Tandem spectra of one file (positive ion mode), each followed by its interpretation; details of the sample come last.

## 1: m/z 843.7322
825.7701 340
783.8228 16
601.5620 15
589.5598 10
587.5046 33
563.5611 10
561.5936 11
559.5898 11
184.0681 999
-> Composition C49H100N2O6P+; not identified further. This scan alone may not settle the call. Retention time: 1512 s.

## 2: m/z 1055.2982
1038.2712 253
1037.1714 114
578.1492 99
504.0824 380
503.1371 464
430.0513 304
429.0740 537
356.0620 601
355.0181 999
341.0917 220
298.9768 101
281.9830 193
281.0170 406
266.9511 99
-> Reads as siloxane background ion. This scan alone may not settle the call. Retention time: 1516 s.

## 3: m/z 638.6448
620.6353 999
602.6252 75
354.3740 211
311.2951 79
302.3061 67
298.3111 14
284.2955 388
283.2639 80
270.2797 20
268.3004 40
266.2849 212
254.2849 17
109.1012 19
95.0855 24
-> Likely the lipid Cer 41:0;O2 (C41H83NO3, [M+H]+). Retention time: 1517 s.
Fragment ions: 620.6353: C41H82NO2+ | 602.6252: C41H80NO+ | 354.3740: C23H48NO+ | 311.2951: C20H39O2+ | 302.3061: C18H40NO2+ | 284.2955: C18H38NO+ | 283.2639: C18H35O2+ | 268.3004: C18H38N+ | 266.2849: C18H36N+

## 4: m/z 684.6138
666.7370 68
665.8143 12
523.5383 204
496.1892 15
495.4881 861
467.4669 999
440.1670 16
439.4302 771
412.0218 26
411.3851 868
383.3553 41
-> Tentative composition C41H82NO6+. This scan alone may not settle the call. Retention time: 1519 s.

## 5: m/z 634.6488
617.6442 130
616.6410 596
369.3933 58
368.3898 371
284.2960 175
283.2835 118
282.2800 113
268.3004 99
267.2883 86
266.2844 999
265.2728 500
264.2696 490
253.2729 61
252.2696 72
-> Tentative composition C42H84NO2+. This scan alone may not settle the call. Retention time: 1519 s.
Fragment ions: 616.6410: C42H82NO+ | 368.3898: C24H50NO+ | 284.2960: C18H38NO+ | 282.2800: C18H36NO+ | 268.3004: C18H38N+ | 266.2844: C18H36N+ | 264.2696: C18H34N+ | 252.2696: C17H34N+
Possible structures for C42H83NO2 [M+H]+ (probability): N-[(2S,3R)-3-hydroxyoctadecan-2-yl]tetracos-15-enamide, CCCCCCCCC=CCCCCCCCCCCCCCC(=O)NC(C)C(O)CCCCCCCCCCCCCCC, p=0.20 | something else, p=0.80

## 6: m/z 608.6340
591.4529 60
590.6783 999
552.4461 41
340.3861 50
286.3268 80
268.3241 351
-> Tentative composition C40H82NO2+. Some main peaks are unassigned, so the spectrum may be mixed. Retention time: 1520 s.

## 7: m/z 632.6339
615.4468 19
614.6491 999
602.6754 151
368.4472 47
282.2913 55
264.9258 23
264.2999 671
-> Tentative composition C42H82NO2+. This scan alone may not settle the call. Some main peaks are unassigned, so the spectrum may be mixed. Retention time: 1521 s.

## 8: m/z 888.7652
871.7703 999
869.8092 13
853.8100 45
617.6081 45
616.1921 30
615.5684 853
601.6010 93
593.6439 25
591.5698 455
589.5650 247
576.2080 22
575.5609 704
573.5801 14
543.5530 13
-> Composition C55H102NO7+; not identified further. This scan alone may not settle the call. Retention time: 1524 s.

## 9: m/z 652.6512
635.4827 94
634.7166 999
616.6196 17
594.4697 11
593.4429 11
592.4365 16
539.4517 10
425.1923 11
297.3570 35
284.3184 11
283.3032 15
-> Tentative composition C42H84NO3+. What was isolated is the M+2 isotope of that ion. Retention time: 1525 s.

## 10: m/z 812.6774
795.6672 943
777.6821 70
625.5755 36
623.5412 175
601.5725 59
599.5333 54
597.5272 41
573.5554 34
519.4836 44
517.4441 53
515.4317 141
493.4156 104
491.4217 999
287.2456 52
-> Composition C51H90NO6+; not identified further. This scan alone may not settle the call. Retention time: 1527 s.

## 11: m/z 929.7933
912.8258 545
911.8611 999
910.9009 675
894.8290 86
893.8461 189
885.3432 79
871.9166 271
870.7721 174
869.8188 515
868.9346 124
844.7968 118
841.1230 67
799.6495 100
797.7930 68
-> Tentative composition C57H105N2O7+. This ion alone may not settle the call. Retention time: 1527 s.

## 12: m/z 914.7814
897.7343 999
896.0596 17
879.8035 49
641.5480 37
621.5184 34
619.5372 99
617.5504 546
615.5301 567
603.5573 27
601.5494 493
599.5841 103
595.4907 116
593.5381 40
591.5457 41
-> Composition C57H104NO7+; not identified further. This scan alone may not settle the call. Retention time: 1529 s.

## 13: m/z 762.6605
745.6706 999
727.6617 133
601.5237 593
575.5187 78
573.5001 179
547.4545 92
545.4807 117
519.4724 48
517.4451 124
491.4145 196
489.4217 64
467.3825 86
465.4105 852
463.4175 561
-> Tentative composition C47H88NO6+. Retention time: 1534 s.

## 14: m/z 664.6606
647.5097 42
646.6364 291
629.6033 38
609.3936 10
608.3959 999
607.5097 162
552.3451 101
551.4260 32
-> Composition C43H86NO3+; not identified further. This scan alone may not settle the call. Some main peaks are unassigned, so the spectrum may be mixed. Retention time: 1537 s.

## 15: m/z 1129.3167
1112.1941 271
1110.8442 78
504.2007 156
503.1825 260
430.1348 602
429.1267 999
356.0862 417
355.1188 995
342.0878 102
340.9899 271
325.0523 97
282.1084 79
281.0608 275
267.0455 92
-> Reads as siloxane background ion. This scan alone may not settle the call. Retention time: 1539 s.

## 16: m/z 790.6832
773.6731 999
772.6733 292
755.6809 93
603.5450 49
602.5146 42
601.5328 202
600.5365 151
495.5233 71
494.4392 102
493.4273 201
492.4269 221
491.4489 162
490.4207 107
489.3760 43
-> Tentative composition C49H90NO6+. What was isolated is the M+2 isotope of that ion. Retention time: 1540 s.

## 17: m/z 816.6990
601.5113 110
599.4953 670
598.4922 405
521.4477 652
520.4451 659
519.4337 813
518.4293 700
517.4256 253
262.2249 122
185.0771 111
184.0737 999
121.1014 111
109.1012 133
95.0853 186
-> Fragments with one fitting formula: 121.1014 C9H13+, 109.1012 C8H13+, 95.0853 C7H11+. Retention time: 1547 s.

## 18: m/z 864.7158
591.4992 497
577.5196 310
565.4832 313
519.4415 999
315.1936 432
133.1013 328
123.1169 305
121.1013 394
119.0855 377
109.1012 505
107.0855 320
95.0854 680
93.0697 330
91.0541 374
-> Fragments with one fitting formula: 133.1013 C10H13+, 123.1169 C9H15+, 121.1013 C9H13+, 119.0855 C9H11+, 109.1012 C8H13+, 107.0855 C8H11+, 95.0854 C7H11+, 93.0697 C7H9+, 91.0541 C7H7+. Commonly read as 91.0541 (benzyl or tropylium), though other structures fit. Retention time: 1551 s.

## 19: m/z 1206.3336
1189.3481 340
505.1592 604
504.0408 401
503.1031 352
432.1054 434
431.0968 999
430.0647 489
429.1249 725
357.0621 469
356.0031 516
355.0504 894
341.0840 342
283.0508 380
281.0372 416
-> Reads as siloxane background ion. This scan alone may not settle the call. Retention time: 1555 s.

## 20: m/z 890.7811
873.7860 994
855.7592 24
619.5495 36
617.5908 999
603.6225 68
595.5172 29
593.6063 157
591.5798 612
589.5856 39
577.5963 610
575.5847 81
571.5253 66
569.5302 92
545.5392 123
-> Composition C55H104NO7+; not identified further. This scan alone may not settle the call. Retention time: 1557 s.

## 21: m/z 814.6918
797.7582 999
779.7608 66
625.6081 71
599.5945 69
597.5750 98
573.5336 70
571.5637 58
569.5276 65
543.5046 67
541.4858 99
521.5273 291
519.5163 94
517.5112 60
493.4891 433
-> Tentative composition C51H92NO6+. Some main peaks are unassigned, so the spectrum may be mixed. Retention time: 1557 s.

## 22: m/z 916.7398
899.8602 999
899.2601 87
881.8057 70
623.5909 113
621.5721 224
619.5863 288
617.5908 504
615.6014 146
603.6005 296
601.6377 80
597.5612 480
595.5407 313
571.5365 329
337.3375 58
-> Tentative composition C59H98NO6+. Retention time: 1560 s.

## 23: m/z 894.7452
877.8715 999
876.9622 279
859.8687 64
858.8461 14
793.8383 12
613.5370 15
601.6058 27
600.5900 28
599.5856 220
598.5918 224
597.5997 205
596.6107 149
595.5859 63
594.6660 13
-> Tentative composition C57H98NO6+. What was isolated is the M+2 isotope of that ion. Retention time: 1564 s.

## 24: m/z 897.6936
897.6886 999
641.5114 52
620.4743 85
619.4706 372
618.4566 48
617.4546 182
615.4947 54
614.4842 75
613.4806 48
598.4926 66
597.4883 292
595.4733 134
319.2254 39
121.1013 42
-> Fragments with one fitting formula: 121.1013 C9H13+. Retention time: 1565 s.

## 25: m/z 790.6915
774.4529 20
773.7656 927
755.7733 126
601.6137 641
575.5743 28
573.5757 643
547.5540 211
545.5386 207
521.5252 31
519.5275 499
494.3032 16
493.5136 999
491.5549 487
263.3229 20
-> Composition C49H92NO6+; not identified further. This scan alone may not settle the call. Some main peaks are unassigned, so the spectrum may be mixed. Retention time: 1567 s.

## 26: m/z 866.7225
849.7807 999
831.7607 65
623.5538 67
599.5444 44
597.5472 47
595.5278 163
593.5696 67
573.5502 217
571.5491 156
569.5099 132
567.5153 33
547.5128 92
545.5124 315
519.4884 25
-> Tentative composition C55H96NO6+. Some main peaks are unassigned, so the spectrum may be mixed. Retention time: 1567 s.

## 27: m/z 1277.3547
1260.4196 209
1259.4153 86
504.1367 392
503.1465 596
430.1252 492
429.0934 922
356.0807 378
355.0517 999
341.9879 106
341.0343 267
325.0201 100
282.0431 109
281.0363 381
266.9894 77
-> Reads as siloxane background ion. This scan alone may not settle the call. Retention time: 1569 s.

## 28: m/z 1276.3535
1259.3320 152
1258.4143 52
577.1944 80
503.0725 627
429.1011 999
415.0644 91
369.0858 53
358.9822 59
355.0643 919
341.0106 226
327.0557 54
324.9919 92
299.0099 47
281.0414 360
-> Reads as siloxane background ion. This scan alone may not settle the call. Retention time: 1572 s.

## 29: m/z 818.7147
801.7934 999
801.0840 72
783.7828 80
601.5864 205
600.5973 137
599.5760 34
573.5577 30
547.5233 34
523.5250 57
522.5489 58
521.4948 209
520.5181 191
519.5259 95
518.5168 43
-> Tentative composition C51H94NO6+. What was isolated is the M+2 isotope of that ion. Retention time: 1576 s.

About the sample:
Species: Homo sapiens
MS platform: LTQ Velos ETD
Sample metadata: method: LC-MS/MS lipidomics positive mode; clinical group: undiagnosed disease network participant (proband or relative); material: blood plasma
Study: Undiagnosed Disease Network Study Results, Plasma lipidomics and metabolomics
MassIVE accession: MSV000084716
